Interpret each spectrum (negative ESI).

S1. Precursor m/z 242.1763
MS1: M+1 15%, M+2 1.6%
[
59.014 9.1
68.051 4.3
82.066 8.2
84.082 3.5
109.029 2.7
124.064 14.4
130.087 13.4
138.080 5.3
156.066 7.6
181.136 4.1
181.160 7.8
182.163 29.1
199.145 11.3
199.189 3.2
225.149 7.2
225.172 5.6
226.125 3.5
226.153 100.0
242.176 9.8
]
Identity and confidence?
Main product ions: 130.087 C6H12NO2-, 59.014 C2H3O2-. Best ion formula, uncertain: C13H24NO3-. Some main peaks are unassigned, so the spectrum may be mixed. tR 4.5 min. Collision energy 30.

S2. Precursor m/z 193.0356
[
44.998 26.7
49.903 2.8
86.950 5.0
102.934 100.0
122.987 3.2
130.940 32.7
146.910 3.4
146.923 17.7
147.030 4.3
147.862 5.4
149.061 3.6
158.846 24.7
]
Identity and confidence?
Best ion formula, uncertain: C6H9O7-. The call may need more than this one scan. Some main peaks are unassigned, so the spectrum may be mixed. The spectrum may be mixed. tR 4.4 min. Collision energy 30.

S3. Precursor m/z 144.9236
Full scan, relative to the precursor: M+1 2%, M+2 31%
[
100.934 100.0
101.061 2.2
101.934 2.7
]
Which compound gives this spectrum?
Likely inorganic or metal-containing ion. Estimated probability 0.80. tR 4.5 min. Collision energy 30.

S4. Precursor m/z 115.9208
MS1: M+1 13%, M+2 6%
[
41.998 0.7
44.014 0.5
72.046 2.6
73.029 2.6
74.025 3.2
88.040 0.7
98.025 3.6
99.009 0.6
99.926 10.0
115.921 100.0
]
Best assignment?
No formula scored well. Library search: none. tR 4.4 min. Collision energy 30.

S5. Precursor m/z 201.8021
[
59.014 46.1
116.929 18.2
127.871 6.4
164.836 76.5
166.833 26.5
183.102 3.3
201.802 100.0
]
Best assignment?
Likely inorganic or metal-containing ion. Estimated probability 0.80. tR 4.5 min. Collision energy 30.

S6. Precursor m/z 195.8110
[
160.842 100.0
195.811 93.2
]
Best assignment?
Likely inorganic or metal-containing ion. This scan alone may not settle the call. Estimated probability 0.76. tR 4.5 min. Collision energy 30.

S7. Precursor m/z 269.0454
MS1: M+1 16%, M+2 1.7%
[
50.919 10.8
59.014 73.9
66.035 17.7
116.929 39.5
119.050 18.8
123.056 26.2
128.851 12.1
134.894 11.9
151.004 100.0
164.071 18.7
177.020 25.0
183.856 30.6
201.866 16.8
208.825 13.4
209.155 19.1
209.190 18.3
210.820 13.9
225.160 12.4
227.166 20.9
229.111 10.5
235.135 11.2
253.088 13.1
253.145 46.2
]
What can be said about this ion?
The ion is C15H9O5-. Some main peaks are unassigned, so the spectrum may be mixed. tR 4.5 min. Collision energy 30.

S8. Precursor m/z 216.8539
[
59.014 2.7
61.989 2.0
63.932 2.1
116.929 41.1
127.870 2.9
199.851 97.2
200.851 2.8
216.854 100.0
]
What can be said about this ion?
Likely inorganic or metal-containing ion. Estimated probability 0.80. tR 4.5 min. Collision energy 30.

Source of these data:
Organism or sample type: Lacticaseibacillus casei
Acquired on: Thermo Orbitrap Exploris 120
Material: bacterial cells
Dose: 1.5 mM
Genotype: evolved strain
Method: negative ion mode, reversed phase
Medium: MRS
Treatment: hydrogen peroxide oxidative stress
Time: 2 hours
Data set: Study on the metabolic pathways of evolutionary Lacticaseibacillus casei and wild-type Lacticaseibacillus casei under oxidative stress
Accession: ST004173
